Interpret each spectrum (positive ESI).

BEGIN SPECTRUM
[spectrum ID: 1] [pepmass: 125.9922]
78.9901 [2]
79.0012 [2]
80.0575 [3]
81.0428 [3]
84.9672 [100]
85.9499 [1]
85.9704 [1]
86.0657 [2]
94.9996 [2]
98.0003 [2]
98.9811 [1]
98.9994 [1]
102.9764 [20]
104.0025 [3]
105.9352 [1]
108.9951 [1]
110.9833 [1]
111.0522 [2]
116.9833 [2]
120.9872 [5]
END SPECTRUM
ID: Likely inorganic or metal-containing ion. Observed at 603 s.

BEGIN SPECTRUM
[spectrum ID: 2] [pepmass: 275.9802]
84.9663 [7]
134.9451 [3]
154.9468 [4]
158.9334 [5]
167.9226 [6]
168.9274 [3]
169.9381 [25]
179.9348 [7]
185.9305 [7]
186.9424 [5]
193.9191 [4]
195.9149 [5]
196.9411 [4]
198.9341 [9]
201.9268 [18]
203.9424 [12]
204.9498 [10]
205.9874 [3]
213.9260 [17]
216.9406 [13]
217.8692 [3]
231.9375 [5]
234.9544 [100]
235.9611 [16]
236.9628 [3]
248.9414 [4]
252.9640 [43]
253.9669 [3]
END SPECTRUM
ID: Likely inorganic or metal-containing ion. Observed at 593 s.

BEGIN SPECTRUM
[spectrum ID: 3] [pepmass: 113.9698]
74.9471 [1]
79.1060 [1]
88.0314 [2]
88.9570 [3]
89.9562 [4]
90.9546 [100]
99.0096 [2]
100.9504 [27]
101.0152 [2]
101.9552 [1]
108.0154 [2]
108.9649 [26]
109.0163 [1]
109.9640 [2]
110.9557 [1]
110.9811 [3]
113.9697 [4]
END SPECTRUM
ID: Likely inorganic or metal-containing ion. This scan alone may not settle the call. Observed at 571 s.

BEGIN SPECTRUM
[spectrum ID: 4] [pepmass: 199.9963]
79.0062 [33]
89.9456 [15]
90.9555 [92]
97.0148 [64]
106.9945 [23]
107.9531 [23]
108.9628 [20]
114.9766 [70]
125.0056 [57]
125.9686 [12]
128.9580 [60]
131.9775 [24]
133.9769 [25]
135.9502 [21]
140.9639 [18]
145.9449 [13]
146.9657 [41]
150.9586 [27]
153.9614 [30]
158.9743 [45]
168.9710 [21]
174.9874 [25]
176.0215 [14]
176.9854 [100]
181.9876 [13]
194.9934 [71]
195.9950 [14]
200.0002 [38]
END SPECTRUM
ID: Likely inorganic or metal-containing ion. Observed at 575 s.

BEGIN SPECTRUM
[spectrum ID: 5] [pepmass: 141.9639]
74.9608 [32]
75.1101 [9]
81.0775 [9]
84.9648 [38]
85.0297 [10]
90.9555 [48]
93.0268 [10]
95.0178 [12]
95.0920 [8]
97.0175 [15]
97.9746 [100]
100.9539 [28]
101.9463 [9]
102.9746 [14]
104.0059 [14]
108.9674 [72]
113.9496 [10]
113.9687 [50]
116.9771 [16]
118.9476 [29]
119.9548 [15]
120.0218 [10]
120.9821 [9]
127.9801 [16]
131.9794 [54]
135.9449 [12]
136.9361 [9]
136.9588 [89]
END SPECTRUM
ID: Likely inorganic or metal-containing ion. This scan alone may not settle the call. Observed at 600 s.

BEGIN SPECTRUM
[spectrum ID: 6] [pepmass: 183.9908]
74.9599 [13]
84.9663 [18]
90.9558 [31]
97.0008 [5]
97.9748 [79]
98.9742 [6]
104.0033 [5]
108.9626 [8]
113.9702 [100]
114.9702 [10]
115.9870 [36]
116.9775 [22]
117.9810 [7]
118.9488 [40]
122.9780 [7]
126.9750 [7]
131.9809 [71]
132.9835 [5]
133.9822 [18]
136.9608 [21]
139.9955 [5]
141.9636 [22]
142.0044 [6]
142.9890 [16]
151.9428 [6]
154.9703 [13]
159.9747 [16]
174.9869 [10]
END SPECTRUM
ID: Likely inorganic or metal-containing ion. Observed at 575 s.

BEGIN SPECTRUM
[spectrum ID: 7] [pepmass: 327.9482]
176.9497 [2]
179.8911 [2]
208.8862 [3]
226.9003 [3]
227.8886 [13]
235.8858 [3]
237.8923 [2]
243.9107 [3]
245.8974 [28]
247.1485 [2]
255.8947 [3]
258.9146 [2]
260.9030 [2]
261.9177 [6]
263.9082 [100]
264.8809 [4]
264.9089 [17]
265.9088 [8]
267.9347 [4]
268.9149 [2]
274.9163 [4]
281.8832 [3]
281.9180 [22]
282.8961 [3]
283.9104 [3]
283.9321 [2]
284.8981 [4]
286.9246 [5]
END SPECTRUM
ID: Likely inorganic or metal-containing ion. Observed at 582 s.

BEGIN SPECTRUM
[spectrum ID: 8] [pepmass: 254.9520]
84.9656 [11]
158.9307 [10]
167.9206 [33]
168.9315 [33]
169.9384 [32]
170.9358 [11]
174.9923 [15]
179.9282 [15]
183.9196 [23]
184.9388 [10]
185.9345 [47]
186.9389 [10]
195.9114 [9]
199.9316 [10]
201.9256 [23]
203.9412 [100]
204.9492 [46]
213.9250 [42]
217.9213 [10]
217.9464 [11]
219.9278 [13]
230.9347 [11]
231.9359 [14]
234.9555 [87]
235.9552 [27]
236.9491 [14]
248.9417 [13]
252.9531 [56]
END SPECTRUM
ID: Likely inorganic or metal-containing ion. This scan alone may not settle the call. Observed at 596 s.

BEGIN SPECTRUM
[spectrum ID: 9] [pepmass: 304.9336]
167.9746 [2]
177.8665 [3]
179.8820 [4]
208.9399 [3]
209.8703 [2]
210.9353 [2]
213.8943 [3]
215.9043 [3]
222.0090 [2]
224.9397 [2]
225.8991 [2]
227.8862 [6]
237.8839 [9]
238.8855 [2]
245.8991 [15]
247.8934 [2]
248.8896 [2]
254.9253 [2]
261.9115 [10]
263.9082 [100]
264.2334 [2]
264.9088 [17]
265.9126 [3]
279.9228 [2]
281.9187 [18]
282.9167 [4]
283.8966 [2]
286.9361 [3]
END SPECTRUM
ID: Likely inorganic or metal-containing ion. Observed at 580 s.

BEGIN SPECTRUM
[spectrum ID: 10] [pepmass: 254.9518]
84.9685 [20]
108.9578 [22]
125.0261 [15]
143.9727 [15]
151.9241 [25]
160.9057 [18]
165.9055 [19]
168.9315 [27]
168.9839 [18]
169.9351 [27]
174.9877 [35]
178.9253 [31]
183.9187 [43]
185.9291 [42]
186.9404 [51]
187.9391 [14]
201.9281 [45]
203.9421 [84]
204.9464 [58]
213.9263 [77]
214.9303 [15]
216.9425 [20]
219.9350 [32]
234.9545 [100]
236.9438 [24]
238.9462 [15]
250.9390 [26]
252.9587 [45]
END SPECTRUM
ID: Likely inorganic or metal-containing ion. This scan alone may not settle the call. Observed at 563 s.

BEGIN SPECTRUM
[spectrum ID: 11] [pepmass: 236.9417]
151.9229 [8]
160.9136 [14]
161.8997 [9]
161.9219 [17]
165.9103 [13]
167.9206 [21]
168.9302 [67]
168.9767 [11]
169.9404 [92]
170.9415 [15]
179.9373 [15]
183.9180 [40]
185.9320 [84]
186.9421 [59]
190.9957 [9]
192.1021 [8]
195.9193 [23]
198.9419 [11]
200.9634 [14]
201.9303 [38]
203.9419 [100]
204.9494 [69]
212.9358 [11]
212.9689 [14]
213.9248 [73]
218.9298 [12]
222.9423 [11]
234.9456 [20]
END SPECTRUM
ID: Likely inorganic or metal-containing ion. Observed at 587 s.

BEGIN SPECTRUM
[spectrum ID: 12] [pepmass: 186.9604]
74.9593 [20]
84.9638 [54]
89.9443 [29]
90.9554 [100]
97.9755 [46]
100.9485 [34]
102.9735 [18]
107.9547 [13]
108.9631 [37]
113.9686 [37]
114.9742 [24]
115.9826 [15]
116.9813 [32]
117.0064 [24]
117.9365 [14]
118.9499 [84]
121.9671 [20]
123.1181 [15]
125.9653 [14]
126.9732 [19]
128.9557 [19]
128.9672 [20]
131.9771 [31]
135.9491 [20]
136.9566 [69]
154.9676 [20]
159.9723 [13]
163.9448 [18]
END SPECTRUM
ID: Likely inorganic or metal-containing ion. This scan alone may not settle the call. Observed at 559 s.

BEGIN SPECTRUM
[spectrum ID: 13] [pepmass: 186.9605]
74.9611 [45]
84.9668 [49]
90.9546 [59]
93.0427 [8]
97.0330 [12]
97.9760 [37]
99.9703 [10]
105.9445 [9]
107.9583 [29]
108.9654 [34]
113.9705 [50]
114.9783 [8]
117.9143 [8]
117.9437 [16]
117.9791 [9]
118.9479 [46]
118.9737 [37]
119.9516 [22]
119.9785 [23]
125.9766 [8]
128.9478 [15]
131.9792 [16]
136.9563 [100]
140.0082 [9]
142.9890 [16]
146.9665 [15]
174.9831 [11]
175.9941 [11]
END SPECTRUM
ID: Likely inorganic or metal-containing ion. This scan alone may not settle the call. Observed at 592 s.

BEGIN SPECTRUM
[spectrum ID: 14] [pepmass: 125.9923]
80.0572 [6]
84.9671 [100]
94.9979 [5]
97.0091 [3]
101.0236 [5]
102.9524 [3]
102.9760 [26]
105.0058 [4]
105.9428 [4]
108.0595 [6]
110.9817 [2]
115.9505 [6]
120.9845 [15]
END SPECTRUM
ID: Likely inorganic or metal-containing ion. Observed at 568 s.

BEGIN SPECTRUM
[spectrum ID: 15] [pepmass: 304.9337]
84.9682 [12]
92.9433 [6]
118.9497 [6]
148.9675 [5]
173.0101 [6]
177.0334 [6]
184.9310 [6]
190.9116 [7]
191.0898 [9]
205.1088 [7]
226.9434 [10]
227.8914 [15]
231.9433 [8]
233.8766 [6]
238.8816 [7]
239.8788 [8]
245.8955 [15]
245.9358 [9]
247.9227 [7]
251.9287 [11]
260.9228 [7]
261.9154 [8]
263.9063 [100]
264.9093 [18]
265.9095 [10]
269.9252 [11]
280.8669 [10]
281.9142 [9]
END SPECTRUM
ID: Likely inorganic or metal-containing ion. This scan alone may not settle the call. Observed at 559 s.

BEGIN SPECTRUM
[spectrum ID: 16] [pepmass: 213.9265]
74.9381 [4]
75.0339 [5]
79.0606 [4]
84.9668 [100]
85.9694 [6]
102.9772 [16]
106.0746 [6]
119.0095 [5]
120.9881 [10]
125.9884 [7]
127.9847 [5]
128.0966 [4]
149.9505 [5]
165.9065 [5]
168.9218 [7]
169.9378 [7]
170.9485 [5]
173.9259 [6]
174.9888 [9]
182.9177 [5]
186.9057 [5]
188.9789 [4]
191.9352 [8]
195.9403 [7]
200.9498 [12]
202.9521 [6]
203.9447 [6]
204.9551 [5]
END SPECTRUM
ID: Likely inorganic or metal-containing ion. This scan alone may not settle the call. Observed at 559 s.

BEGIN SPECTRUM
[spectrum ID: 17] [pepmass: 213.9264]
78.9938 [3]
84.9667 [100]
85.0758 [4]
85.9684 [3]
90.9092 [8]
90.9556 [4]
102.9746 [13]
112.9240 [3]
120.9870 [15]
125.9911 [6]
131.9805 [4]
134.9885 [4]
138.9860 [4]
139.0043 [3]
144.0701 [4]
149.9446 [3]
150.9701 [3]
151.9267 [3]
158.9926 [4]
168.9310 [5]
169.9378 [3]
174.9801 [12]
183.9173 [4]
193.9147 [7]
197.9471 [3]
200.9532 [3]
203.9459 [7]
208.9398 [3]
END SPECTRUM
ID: Likely inorganic or metal-containing ion. This scan alone may not settle the call. Observed at 591 s.

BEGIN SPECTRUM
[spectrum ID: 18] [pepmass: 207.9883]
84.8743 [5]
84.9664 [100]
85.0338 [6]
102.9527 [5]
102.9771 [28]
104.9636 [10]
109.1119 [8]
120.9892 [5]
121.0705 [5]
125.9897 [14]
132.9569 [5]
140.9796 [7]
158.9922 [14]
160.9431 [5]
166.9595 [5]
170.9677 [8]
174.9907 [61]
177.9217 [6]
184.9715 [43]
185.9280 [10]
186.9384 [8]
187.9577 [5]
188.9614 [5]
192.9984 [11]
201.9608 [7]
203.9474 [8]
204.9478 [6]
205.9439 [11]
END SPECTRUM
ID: Likely inorganic or metal-containing ion. Observed at 557 s.

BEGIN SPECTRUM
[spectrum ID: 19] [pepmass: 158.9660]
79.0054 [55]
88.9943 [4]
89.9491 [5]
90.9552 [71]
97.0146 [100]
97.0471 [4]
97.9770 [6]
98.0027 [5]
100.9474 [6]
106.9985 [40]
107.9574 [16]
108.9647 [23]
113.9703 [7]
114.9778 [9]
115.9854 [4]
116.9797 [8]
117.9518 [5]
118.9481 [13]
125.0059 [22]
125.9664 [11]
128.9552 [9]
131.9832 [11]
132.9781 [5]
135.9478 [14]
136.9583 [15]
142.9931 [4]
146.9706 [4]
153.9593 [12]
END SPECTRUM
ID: Likely inorganic or metal-containing ion. Observed at 585 s.

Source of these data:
Instrument: impact
Sample: method: organic extract, LC-MS positive; run type: pooled QC
Title: Leishmania major ear infection Apr 2017
MassIVE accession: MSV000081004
